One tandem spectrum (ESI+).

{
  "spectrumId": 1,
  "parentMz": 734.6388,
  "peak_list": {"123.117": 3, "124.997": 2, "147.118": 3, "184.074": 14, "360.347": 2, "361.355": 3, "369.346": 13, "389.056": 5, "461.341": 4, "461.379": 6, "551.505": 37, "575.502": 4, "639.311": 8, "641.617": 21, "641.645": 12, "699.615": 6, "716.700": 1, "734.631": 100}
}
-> Low-mass fragments fit 147.118 C11H15+, 123.117 C9H15+. Retention time: 9.3 min.

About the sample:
Organism: Homo sapiens
Method: positive mode
Time: baseline
Treatment: before aromatase inhibitor therapy
Material: serum
Clinical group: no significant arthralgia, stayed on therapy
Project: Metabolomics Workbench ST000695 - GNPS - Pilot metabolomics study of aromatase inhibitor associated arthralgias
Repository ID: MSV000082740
